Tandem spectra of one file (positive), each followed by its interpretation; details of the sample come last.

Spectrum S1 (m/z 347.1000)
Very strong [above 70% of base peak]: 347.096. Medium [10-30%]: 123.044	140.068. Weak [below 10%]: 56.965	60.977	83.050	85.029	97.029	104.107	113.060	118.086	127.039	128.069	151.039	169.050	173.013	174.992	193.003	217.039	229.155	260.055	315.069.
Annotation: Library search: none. Formula: undetermined. Fragments with one fitting formula: 118.086 C5H12NO2+, 104.107 C5H14NO+, 85.029 C4H5O2+. Often a marker: 104.107 (choline); isomers are possible. Retention time: 0.4 min.

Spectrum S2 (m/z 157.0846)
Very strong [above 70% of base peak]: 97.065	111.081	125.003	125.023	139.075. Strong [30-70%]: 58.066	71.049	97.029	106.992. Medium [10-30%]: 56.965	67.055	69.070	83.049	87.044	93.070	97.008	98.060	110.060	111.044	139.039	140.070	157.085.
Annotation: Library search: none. Formula: undetermined. Fragments with one fitting formula: 93.070 C7H9+, 87.044 C4H7O2+, 69.070 C5H9+, 67.055 C5H7+. Retention time: 0.4 min.

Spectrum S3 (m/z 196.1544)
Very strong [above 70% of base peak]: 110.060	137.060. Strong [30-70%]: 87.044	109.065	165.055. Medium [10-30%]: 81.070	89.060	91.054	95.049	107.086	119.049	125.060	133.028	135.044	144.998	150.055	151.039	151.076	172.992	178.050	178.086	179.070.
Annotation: The ion is C8H22NO4+. This scan alone may not settle the call. Some main peaks are unassigned, so the spectrum may be mixed. Retention time: 0.4 min.

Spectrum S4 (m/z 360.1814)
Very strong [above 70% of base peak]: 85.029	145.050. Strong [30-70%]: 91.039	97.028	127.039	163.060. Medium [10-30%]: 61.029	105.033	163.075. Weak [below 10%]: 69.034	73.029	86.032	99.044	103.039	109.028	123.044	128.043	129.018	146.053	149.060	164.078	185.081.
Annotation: Tentatively Di(propylene glycol) dibenzoate, CC(COCC(C)OC(=O)c1ccccc1)OC(=O)c1ccccc1 or a related isomer (C20H22O5, [M+NH4]+). This scan alone may not settle the call. Retention time: 0.4 min.
Peaks:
  61.029: C2H5O2+
  69.034: C4H5O+
  73.029: C3H5O2+
  85.029: C4H5O2+
  91.039: C3H7O3+
  97.028: C5H5O2+
  99.044: C5H7O2+
  105.033: C7H5O+
  109.028: C6H5O2+
  127.039: C6H7O3+
  129.018: C5H5O4+
  145.050: C6H9O4+
  149.060: C9H9O2+
  163.060: C6H11O5+
  163.075: C10H11O2+
  185.081: C9H13O4+
Structure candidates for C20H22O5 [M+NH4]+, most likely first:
  Di(propylene glycol) dibenzoate, CC(COCC(C)OC(=O)c1ccccc1)OC(=O)c1ccccc1 0.26
  2-(2-benzoyloxypropoxy)propyl benzoate, CC(COC(=O)c1ccccc1)OCC(C)OC(=O)c1ccccc1 0.13
  2-(1-benzoyloxypropan-2-yloxy)propyl benzoate, CC(COC(=O)c1ccccc1)OC(C)COC(=O)c1ccccc1 0.07
  3-(3-benzoyloxypropoxy)propyl benzoate, O=C(OCCCOCCCOC(=O)c1ccccc1)c1ccccc1 0.04
  something else 0.50

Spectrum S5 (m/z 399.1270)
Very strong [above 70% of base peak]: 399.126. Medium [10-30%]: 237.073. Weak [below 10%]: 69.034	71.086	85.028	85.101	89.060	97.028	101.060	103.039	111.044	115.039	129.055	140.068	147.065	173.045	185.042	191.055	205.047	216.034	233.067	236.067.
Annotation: Likely formula C16H24O10 ([M+Na]+, ion C16H24NaO10+). Retention time: 0.4 min.
Peaks:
  69.034: C4H5O+
  71.086: C5H11+
  85.028: C4H5O2+
  85.101: C6H13+
  89.060: C4H9O2+
  97.028: C5H5O2+
  101.060: C5H9O2+
  103.039: C4H7O3+
  111.044: C6H7O2+
  115.039: C5H7O3+
  129.055: C6H9O3+
  147.065: C6H11O4+
  173.045: C7H9O5+
  185.042: C6H10NaO5+
  191.055: C7H11O6+
  205.047: C9H10NaO4+
  233.067: C9H13O7+
  236.067: C10H13NaO5+•
  237.073: C10H14NaO5+
  399.126: precursor

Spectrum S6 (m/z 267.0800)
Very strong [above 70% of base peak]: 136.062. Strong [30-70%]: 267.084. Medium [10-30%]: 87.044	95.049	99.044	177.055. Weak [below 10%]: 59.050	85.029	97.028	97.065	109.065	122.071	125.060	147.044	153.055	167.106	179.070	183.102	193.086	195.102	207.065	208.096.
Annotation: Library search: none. Formula: undetermined. Fragments with one fitting formula: 87.044 C4H7O2+, 85.029 C4H5O2+, 59.050 C3H7O+. Retention time: 0.4 min.

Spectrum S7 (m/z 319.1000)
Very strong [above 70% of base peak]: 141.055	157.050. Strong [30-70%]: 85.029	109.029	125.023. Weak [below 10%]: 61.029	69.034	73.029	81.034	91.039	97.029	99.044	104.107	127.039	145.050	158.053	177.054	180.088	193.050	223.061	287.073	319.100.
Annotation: Ion formula probably C11H20NaO9+. This scan alone may not settle the call. Retention time: 0.4 min.
Peaks:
  85.029: C4H5O2+
  97.029: C5H5O2+
  99.044: C5H7O2+
  109.029: C6H5O2+
  125.023: C6H5O3+
  127.039: C6H7O3+
  141.055: C7H9O3+
  145.050: C6H9O4+
  157.050: C7H9O4+
  319.100: precursor

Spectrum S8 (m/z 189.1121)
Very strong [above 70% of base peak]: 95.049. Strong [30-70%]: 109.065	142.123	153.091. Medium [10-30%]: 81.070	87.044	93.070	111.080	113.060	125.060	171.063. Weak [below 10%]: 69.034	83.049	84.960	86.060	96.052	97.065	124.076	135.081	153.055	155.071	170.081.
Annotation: Likely formula C9H16O4 ([M+H]+, ion C9H17O4+). Retention time: 0.4 min.
Peaks:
  69.034: C4H5O+
  81.070: C6H9+
  83.049: C5H7O+
  87.044: C4H7O2+
  93.070: C7H9+ (C2H8O4 lost)
  95.049: C6H7O+ (C3H10O3 lost)
  97.065: C6H9O+ (C3H8O3 lost)
  109.065: C7H9O+ (C2H8O3 lost)
  111.080: C7H11O+ (C2H6O3 lost)
  113.060: C6H9O2+ (C3H8O2 lost)
  125.060: C7H9O2+ (C2H8O2 lost)
  153.091: C9H13O2+ (2 H2O lost)
  155.071: C8H11O3+ (CH6O lost)

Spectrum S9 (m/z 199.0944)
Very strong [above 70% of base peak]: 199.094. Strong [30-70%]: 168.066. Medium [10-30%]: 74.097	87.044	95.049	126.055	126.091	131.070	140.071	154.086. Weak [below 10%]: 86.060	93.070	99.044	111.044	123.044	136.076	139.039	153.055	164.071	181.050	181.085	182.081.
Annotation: Ion formula probably C8H16NaO4+. This scan alone may not settle the call. Retention time: 0.4 min.

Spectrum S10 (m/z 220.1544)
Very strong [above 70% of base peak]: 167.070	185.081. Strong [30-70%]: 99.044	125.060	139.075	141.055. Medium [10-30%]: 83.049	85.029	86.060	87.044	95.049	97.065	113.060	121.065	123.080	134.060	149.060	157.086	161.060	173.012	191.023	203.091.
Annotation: The ion is C10H22NO4+. This scan alone may not settle the call. Retention time: 0.5 min.

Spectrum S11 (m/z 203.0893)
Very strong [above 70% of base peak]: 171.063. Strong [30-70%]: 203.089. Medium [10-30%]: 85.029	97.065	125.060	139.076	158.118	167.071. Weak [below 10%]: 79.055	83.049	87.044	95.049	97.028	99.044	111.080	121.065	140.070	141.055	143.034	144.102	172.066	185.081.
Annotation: Likely formula C7H16O5 ([M+Na]+, ion C7H16NaO5+). This scan alone may not settle the call. Retention time: 0.5 min.
Peaks:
  79.055: C6H7+
  83.049: C5H7O+
  85.029: C4H5O2+
  87.044: C4H7O2+
  95.049: C6H7O+
  97.028: C5H5O2+
  97.065: C6H9O+
  99.044: C5H7O2+
  111.080: C7H11O+ (H5NaO4 lost)
  125.060: C7H9O2+ (H7NaO3 lost)
  171.063: C6H12NaO4+ (CH4O lost)
  203.089: precursor
Structure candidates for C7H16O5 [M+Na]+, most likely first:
  COC(CC(O)C(O)CO)OC (in silico) 0.07
  COC(OC)C(O)C(O)C(C)O (in silico) 0.04
  something else 0.89

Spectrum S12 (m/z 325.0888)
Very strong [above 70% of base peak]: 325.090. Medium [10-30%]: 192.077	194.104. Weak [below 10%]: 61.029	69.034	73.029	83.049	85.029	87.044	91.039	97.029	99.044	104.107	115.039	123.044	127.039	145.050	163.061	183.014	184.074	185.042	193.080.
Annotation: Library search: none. Formula: undetermined. Fragments with one fitting formula: 115.039 C5H7O3+, 104.107 C5H14NO+, 91.039 C3H7O3+, 85.029 C4H5O2+, 73.029 C3H5O2+, 61.029 C2H5O2+. Often a marker: 104.107 (choline); isomers are possible. Retention time: 0.5 min.

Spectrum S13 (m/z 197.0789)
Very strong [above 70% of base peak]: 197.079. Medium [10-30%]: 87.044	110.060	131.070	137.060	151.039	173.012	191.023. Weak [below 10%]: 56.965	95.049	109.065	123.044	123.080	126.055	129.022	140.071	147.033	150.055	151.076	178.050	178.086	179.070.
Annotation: Ion formula probably C8H14NaO4+. This scan alone may not settle the call. Retention time: 0.5 min.

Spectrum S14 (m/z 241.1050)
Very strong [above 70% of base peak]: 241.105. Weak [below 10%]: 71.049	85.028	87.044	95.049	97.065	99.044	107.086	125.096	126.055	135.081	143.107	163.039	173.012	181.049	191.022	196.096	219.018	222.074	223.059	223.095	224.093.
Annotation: Ion formula probably C10H18NaO5+. This ion alone may not settle the call. Retention time: 0.5 min.
Peaks:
  71.049: C4H7O+
  85.028: C4H5O2+
  87.044: C4H7O2+
  95.049: C6H7O+
  97.065: C6H9O+
  99.044: C5H7O2+
  107.086: C8H11+
  143.107: C8H15O2+ (C2H3NaO3 lost)
  223.095: C10H16NaO4+ (H2O lost)
  241.105: precursor

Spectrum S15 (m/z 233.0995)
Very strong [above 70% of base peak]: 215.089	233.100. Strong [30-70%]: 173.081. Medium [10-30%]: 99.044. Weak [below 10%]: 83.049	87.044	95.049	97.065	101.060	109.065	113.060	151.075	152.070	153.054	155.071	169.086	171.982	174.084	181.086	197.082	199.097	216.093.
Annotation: Ion formula probably C8H18NaO6+. Retention time: 0.5 min.
Peaks:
  83.049: C5H7O+
  87.044: C4H7O2+
  95.049: C6H7O+
  97.065: C6H9O+
  99.044: C5H7O2+
  101.060: C5H9O2+
  113.060: C6H9O2+
  173.081: C8H13O4+ (H5NaO2 lost)
  215.089: C8H16NaO5+ (H2O lost)
  233.100: precursor

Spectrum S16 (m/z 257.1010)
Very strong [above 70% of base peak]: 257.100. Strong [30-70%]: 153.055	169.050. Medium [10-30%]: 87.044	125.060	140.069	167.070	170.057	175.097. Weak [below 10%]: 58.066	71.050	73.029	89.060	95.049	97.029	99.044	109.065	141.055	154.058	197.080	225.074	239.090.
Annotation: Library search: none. Formula: undetermined. Precursor loses H2O to 239.090, CH4O to 225.074, C5H8O4 to 125.060, C6H10O5 to 95.049. Fragments with one fitting formula: 89.060 C4H9O2+, 87.044 C4H7O2+, 73.029 C3H5O2+, 58.066 C3H8N+. Retention time: 0.5 min.

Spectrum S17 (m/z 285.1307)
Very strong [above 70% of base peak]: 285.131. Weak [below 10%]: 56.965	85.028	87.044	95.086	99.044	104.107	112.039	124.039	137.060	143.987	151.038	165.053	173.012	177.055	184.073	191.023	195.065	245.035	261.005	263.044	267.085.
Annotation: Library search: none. Formula: undetermined. Fragments with one fitting formula: 112.039 C5H6NO2+, 104.107 C5H14NO+, 95.086 C7H11+, 87.044 C4H7O2+, 85.028 C4H5O2+. Often a marker: 104.107 (choline); isomers are possible. Retention time: 0.5 min.

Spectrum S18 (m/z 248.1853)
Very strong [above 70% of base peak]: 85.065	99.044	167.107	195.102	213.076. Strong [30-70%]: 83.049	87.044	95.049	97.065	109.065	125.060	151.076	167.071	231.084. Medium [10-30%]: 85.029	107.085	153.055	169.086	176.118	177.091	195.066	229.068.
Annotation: Ion formula probably C12H26NO4+. Retention time: 0.5 min.
Peaks:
  83.049: C5H7O+
  85.029: C4H5O2+
  85.065: C5H9O+
  87.044: C4H7O2+
  95.049: C6H7O+
  97.065: C6H9O+
  99.044: C5H7O2+
  107.085: C8H11+
  109.065: C7H9O+
  125.060: C7H9O2+
  167.107: C10H15O2+ (C2H11NO2 lost)

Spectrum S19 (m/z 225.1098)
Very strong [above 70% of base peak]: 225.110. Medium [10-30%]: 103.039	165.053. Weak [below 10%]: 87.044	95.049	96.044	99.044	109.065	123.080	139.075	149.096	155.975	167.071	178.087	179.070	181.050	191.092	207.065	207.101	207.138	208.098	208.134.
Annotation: Likely formula C10H18O4 ([M+Na]+, ion C10H18NaO4+). This scan alone may not settle the call. Retention time: 0.5 min.
Peaks:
  87.044: C4H7O2+
  95.049: C6H7O+
  99.044: C5H7O2+
  103.039: C4H7O3+
  109.065: C7H9O+
  139.075: C8H11O2+ (C2H7NaO2 lost)
  165.053: C7H10NaO3+ (C3H8O lost)
  207.101: C10H16NaO3+ (H2O lost)
  225.110: precursor

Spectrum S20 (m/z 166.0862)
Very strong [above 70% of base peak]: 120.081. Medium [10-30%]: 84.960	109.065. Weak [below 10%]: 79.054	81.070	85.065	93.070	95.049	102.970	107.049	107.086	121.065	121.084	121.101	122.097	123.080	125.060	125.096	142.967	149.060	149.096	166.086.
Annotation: Likely Phenylalanine, NC(Cc1ccccc1)C(=O)O (C9H11NO2, [M+H]+). Retention time: 0.5 min.
Peaks:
  79.054: C6H7+ (C3H5NO2 lost)
  81.070: C6H9+ (C3H3NO2 lost)
  85.065: C5H9O+ (C4H3NO lost)
  93.070: C7H9+ (C2H3NO2 lost)
  107.049: C7H7O+ (C2H5NO lost)
  107.086: C8H11+ (CHNO2 lost)
  109.065: C7H9O+ (C2H3NO lost)
  120.081: C8H10N+ phenylalanine immonium
  121.065: C8H9O+ (CH3NO lost)
  122.097: C8H12N+ (CO2 lost)
  149.060: C9H9O2+ (NH3 lost)
  166.086: precursor
Structure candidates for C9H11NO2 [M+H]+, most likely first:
  Phenylalanine, NC(Cc1ccccc1)C(=O)O 0.79
  something else 0.21

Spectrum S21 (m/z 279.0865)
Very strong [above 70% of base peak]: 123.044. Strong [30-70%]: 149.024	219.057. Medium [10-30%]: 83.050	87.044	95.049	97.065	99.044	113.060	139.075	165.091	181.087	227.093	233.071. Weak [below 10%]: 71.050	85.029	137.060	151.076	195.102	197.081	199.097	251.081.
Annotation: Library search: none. Formula: undetermined. Fragments with one fitting formula: 87.044 C4H7O2+, 85.029 C4H5O2+. Retention time: 0.5 min.

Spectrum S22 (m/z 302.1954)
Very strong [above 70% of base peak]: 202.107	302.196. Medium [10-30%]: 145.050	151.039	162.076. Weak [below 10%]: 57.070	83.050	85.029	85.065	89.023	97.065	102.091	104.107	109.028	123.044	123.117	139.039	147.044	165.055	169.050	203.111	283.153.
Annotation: Ion formula probably C15H28NO5+. Retention time: 0.5 min.
Peaks:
  57.070: C4H9+
  85.065: C5H9O+
  89.023: C3H5O3+
  102.091: C5H12NO+
  104.107: C5H14NO+
  123.044: C7H7O2+
  123.117: C9H15+
  139.039: C7H7O3+
  145.050: C6H9O4+
  147.044: C9H7O2+
  151.039: C8H7O3+
  162.076: C6H12NO4+
  165.055: C9H9O3+
  202.107: C9H16NO4+
  302.196: precursor
Structure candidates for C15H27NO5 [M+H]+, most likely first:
  CC1(C)CC(O)CC(C)(C)N1CCOC(=O)CCC(=O)O 0.22
  CC1(C)CC(O)CC(C)(C)N1CCOC(=O)CCOC=O 0.08
  something else 0.70

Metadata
Organism: Homo sapiens
MS platform: Q Exactive
Study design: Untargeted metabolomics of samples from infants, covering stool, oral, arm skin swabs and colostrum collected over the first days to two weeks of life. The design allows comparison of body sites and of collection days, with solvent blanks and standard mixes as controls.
Time: day 3
Material: colostrum
Method: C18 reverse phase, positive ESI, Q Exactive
Extract: ethanol-water (9:1)
Tags: SEED, untargeted metabolomics, fecal
